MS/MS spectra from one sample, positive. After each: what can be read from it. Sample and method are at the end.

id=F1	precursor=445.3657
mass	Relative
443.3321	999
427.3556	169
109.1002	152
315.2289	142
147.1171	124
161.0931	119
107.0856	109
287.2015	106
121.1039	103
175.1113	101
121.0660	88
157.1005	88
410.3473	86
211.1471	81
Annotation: Tentative composition C29H49O3+. A better scan would help confirm this. RT 6.5 min.

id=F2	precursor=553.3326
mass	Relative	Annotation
553.3343	999	C28H50NaO9+ precursor
291.1936	300	C16H28NaO3+
393.2232	243	C20H34NaO6+
227.1301	179
365.2316	175
409.2166	166
125.0960	157	C8H13O+
343.2452	148	C17H36NaO5+
211.0928	144	C9H16NaO4+
97.1024	122
227.2015	116	C14H27O2+
153.0898	115
551.3511	115
189.1129	101	C9H17O4+
Annotation: Tentative composition C28H50NaO9+. RT 6.2 min.

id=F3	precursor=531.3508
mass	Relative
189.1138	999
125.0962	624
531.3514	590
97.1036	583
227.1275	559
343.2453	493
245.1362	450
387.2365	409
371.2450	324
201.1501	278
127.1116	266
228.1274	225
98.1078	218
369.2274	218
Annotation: Composition C28H51O9+; not identified further. RT 6.3 min.

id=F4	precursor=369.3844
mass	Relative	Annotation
324.3264	999	C21H42NO+
325.3300	278
369.3832	123	C23H49N2O+ precursor
95.0870	49
326.3343	47
83.1040	34
103.1232	32
193.0941	31
83.0895	30
85.1024	25
101.0648	25
133.0863	25
212.7792	25
199.0642	24
Annotation: Tentatively Stearamidopropyl dimethylamine, CCCCCCCCCCCCCCCCCC(=O)NCCCN(C)C or a related isomer (C23H48N2O, [M+H]+). A better scan would help confirm this. RT 6.8 min.
Possible structures for C23H48N2O [M+H]+ (probability): Stearamidopropyl dimethylamine, CCCCCCCCCCCCCCCCCC(=O)NCCCN(C)C: 63% | N-[3-(dimethylamino)propyl]-16-methylheptadecanamide, CC(C)CCCCCCCCCCCCCCC(=O)NCCCN(C)C: 5% | something else: 32%

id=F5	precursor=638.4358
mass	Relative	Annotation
184.0739	999	C5H15NO4P+
635.3853	123
109.1014	117	C8H13+
237.1340	105	C10H21O6+
307.2058	103	C22H27O+
165.0928	101
335.2202	101	C20H31O4+
635.4306	99
371.2209	95	C16H36O7P+
219.1402	93
365.1933	93
435.3151	92
157.1037	90
228.1436	88
Annotation: A weak lead: PS O-26:0, C32H64NO9P, [M+H]+. A better scan would help confirm this. RT 6.9 min.

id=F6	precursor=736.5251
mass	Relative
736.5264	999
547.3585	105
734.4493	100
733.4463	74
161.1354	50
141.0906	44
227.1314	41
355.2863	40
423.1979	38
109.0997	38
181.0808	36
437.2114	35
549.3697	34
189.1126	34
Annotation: Tentative composition C42H75NO7P+. A better scan would help confirm this. RT 7.0 min.

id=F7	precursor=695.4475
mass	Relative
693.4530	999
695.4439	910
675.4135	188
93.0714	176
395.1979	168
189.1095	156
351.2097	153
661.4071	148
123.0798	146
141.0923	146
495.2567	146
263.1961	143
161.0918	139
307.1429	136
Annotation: Low-mass fragments fit 161.0918 C6H13N2O3+. No formula scored well. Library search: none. RT 6.9 min.

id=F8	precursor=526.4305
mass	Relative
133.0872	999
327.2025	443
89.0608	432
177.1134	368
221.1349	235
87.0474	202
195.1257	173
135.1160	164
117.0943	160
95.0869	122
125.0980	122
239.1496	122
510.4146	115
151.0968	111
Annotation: Tentative composition C27H60NO8+. A better scan would help confirm this. RT 6.6 min.

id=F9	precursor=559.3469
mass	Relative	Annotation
227.1284	999	C12H19O4+
189.1128	607	C9H17O4+
371.2439	503	C20H35O6+
125.0970	366	C8H13O+
397.2226	287	C21H33O7+
228.1323	214
171.1030	199
107.0857	190	C8H11+
415.2319	161	C21H35O8+
97.1031	151
541.3361	145	C29H49O9+
245.1388	136	C12H21O5+
372.2459	127
153.0944	122
Annotation: Tentative composition C29H51O10+. RT 6.3 min.

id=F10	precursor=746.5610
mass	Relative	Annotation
133.0866	999	C6H13O3+
177.1121	490	C8H17O4+
746.5605	442	C37H80NO13+ precursor
89.0620	217
227.1289	192	C12H19O4+
729.5338	167	C37H77O13+
221.1375	166	C10H21O5+
183.2106	158	C13H27+
315.2884	145	C19H39O3+
730.5347	122	C36H76NO13+
397.2182	111
227.2379	102	C15H31O+
265.1637	97	C12H25O6+
547.3315	88	C24H51O13+
Annotation: C37H80NO13+; most likely C37H76O13 as [M+NH4]+. No structure assigned. Class: Organooxygen compounds. RT 6.6 min.
Possible structures for C37H76O13 [M+NH4]+ (probability): CCCCCCCCCCCCCOCCOCCOCCOCCOCCOCCOCCOCCOCCOCCOCCOCCO: 32% | CC(C)CCCCCCCCCCOCCOCCOCCOCCOCCOCCOCCOCCOCCOCCOCCOCCO: 5% | something else: 63%

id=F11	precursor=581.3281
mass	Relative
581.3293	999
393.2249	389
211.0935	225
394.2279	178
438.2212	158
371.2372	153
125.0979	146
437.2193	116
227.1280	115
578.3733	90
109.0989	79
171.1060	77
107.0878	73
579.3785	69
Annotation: Tentative composition C29H50NaO10+. A better scan would help confirm this. RT 6.3 min.

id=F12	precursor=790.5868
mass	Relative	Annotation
133.0859	999	C6H13O3+
89.0612	577
177.1119	565	C8H17O4+
790.5878	556	C39H84NO14+ precursor
773.5594	311	C39H81O14+
221.1389	263	C10H21O5+
271.2628	225	C17H35O2+
134.0924	209
183.2107	168	C13H27+
315.2881	161	C19H39O3+
171.0986	123
87.0451	120	C4H7O2+
127.1487	119	C9H19+
161.1169	119	C8H17O3+
Annotation: C39H84NO14+; most likely C39H80O14 as [M+NH4]+. No structure assigned. Class: Organooxygen compounds. RT 6.6 min.
Possible structures for C39H80O14 [M+NH4]+ (probability): CCCCCCCCCCCCCOCCOCCOCCOCCOCCOCCOCCOCCOCCOCCOCCOCCOCCO: 37% | CC(C)CCCCCCCCCCOCCOCCOCCOCCOCCOCCOCCOCCOCCOCCOCCOCCOCCO: 6% | something else: 57%

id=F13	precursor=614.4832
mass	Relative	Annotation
133.0864	999	C6H13O3+
177.1128	623	C8H17O4+
89.0613	326
597.4551	256	C31H65O10+
183.2115	225	C13H27+
415.2542	219	C18H39O10+
229.1613	164
598.4625	158
614.4773	143	C31H68NO10+ precursor
271.2640	130	C17H35O2+
134.0925	129
327.1992	116
239.1479	114	C10H23O6+
221.1406	112	C13H19NO2+•
Annotation: C31H68NO10+; most likely C31H64O10 as [M+NH4]+. No structure assigned. Class: Organooxygen compounds. RT 6.7 min.
Possible structures for C31H64O10 [M+NH4]+ (probability): CCCCCCCCCCCCCOCCOCCOCCOCCOCCOCCOCCOCCOCCO: 32% | CC(C)CCCCCCCCCCOCCOCCOCCOCCOCCOCCOCCOCCOCCO: 3% | something else: 65%

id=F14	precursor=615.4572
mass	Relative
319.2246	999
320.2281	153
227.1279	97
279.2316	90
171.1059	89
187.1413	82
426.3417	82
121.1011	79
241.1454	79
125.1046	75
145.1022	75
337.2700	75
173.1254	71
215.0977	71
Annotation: Low-mass fragments fit 145.1022 C11H13+, 121.1011 C9H13+. No formula scored well. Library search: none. RT 6.4 min.

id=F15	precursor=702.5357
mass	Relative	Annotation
133.0865	999	C6H13O3+
177.1132	564	C8H17O4+
89.0611	341
702.5313	266	C35H76NO12+ precursor
227.1272	236	C12H19O4+
221.1395	206	C10H21O5+
685.5099	200	C35H73O12+
686.5093	200	C34H72NO12+
117.0924	178
227.2333	165
183.2106	161	C13H27+
369.2256	154	C20H33O6+
315.2869	149
699.4463	140
Annotation: Tentative composition C35H76NO12+. RT 6.6 min.

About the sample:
Source: Homo sapiens
Instrument: maXis
Study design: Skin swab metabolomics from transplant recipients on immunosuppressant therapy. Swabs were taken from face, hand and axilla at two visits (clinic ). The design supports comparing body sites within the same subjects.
Material: face skin swab
Clinical group: transplant recipients, chronic illness
Time: clinic visit
Treatment: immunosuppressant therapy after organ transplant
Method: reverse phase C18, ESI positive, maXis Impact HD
Side: Right
Extract: methanol 100%
Project: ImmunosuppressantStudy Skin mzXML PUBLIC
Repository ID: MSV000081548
